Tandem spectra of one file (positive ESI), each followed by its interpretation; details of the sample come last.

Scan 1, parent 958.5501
70.0659	100	C4H8N+
86.0970	5	C5H12N+
112.0872	7	C5H10N3+
113.0712	12	C5H9N2O+
115.0869	6	C5H11N2O+
120.0810	13	C8H10N+
136.0759	7	C8H10NO+
141.1024	5	C7H13N2O+
169.0971	5	C8H13N2O2+
195.1129	5	C10H15N2O2+
217.1335	21	C13H17N2O+
225.1706	4	C11H21N4O+
237.1345	18
245.1284	20	C14H17N2O2+
254.1611	7
350.2184	5
358.2118	5
958.5498	94	C49H72N11O9+ precursor
Annotation: Tentative composition C49H72N11O9+. Likely class: Carboxylic acids and derivatives. Estimated probability 0.59. CE 27.5.

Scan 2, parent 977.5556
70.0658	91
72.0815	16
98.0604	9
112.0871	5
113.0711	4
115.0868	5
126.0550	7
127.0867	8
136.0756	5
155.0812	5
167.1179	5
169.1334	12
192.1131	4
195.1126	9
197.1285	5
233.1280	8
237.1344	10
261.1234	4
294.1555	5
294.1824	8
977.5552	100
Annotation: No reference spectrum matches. Formula: undetermined. By mass alone: 169.1334 C9H17N2O+, 167.1179 C9H15N2O+, 136.0756 C8H10NO+, 127.0867 C6H11N2O+, 126.0550 C6H8NO2+, 115.0868 C5H11N2O+, 112.0871 C5H10N3+, 98.0604 C5H8NO+. CE 27.5.

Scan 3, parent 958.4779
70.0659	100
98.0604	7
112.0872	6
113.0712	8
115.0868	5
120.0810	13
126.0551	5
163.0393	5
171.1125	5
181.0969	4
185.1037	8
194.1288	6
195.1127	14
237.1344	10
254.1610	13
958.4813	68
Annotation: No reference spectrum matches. Formula: undetermined. By mass alone: 126.0551 C6H8NO2+, 120.0810 C8H10N+, 115.0868 C5H11N2O+, 113.0712 C5H9N2O+, 112.0872 C5H10N3+, 98.0604 C5H8NO+. CE 27.5.

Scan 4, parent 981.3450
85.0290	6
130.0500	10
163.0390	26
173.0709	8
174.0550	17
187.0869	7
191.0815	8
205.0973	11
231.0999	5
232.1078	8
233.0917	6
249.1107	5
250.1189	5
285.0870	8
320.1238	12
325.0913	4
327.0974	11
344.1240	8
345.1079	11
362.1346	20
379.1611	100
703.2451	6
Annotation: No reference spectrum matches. Formula: undetermined. By mass alone: 130.0500 C5H8NO3+, 85.0290 C4H5O2+. CE 27.5.

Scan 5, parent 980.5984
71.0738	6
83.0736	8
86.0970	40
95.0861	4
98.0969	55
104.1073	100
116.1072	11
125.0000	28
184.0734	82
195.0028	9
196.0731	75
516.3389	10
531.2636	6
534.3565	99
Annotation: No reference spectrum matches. Formula: undetermined. By mass alone: 116.1072 C6H14NO+, 104.1073 C5H14NO+, 98.0969 C6H12N+, 86.0970 C5H12N+. Often a marker: 104.1073 (choline); isomers are possible. CE 27.5.

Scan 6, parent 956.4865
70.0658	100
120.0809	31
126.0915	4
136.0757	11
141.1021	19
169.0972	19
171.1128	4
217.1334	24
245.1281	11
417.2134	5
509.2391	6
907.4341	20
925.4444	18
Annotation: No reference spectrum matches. Formula: undetermined. Precursor loses CH5N to 925.4444. By mass alone: 169.0972 C8H13N2O2+, 141.1021 C7H13N2O+, 136.0757 C8H10NO+, 120.0809 C8H10N+. Often a marker: 120.0809 (phenylalanine immonium); isomers are possible. CE 27.5.

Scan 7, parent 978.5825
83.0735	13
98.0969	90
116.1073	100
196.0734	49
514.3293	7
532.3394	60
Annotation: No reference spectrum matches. Formula: undetermined. By mass alone: 116.1073 C6H14NO+, 98.0969 C6H12N+. CE 27.5.

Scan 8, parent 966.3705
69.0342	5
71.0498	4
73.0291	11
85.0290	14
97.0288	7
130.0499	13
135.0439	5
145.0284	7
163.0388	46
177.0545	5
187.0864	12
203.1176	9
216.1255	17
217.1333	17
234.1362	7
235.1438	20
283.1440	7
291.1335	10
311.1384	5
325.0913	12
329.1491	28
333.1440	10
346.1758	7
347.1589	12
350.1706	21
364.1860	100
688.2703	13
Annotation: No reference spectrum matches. Formula: undetermined. By mass alone: 130.0499 C5H8NO3+, 97.0288 C5H5O2+, 85.0290 C4H5O2+, 73.0291 C3H5O2+. CE 27.5.

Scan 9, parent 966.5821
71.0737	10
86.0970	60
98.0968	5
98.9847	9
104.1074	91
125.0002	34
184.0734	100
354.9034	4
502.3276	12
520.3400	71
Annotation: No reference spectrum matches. Formula: undetermined. By mass alone: 104.1074 C5H14NO+, 86.0970 C5H12N+. Often a marker: 104.1074 (choline); isomers are possible. CE 27.5.

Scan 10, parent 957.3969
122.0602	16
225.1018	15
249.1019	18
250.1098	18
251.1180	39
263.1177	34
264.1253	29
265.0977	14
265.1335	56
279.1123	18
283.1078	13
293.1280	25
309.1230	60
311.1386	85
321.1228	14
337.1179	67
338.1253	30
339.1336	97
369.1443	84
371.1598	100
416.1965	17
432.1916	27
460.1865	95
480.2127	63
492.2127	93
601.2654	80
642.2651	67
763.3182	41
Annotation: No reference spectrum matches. Formula: undetermined. By mass alone: 122.0602 C7H8NO+. CE 27.5.

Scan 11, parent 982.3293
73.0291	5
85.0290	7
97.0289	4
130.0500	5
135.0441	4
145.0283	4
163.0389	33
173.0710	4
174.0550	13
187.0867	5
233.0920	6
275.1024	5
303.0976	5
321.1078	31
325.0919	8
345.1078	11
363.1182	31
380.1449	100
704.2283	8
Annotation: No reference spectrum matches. Formula: undetermined. By mass alone: 130.0500 C5H8NO3+, 85.0290 C4H5O2+. CE 27.5.

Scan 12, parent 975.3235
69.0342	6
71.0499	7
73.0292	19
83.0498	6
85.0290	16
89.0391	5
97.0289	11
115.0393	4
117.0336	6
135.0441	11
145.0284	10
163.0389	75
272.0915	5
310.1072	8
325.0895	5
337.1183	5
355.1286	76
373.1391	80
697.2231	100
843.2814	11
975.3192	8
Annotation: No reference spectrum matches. Formula: undetermined. Precursor loses C5H8O4 to 843.2814. By mass alone: 97.0289 C5H5O2+, 89.0391 C7H5+, 85.0290 C4H5O2+, 83.0498 C5H7O+. CE 27.5.

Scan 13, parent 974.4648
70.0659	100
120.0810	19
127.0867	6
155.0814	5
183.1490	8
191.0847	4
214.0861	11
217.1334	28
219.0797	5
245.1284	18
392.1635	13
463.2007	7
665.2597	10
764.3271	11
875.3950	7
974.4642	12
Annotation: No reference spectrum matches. Formula: undetermined. By mass alone: 127.0867 C6H11N2O+, 120.0810 C8H10N+. Often a marker: 120.0810 (phenylalanine immonium); isomers are possible. CE 27.5.

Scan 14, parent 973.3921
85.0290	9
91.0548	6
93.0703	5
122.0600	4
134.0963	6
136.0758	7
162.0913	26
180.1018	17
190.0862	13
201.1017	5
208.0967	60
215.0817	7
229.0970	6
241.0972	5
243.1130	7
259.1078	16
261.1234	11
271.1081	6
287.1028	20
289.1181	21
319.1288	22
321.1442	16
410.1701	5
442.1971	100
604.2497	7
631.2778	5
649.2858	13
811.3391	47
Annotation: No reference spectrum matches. Formula: undetermined. Precursor loses C6H10O5 to 811.3391, C12H20O10 to 649.2858. By mass alone: 136.0758 C8H10NO+, 134.0963 C9H12N+, 93.0703 C7H9+, 91.0548 C7H7+, 85.0290 C4H5O2+. CE 27.5.

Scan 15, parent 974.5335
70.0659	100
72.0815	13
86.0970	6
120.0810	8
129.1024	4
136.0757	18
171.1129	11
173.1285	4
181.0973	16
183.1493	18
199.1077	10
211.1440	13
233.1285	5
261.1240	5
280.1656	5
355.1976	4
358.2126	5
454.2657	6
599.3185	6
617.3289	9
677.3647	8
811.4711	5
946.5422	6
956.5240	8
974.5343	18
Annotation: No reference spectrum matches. Formula: undetermined. By mass alone: 171.1129 C8H15N2O2+, 136.0757 C8H10NO+, 120.0810 C8H10N+, 86.0970 C5H12N+. Often a marker: 136.0757 (tyrosine immonium); isomers are possible. CE 27.5.

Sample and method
Source given for the study: Leonurus japonicus
Mass spectrometer: Q Exactive
Title: Reference metabolome of Leonurus japonicus, several tissues, redundant spectra removed
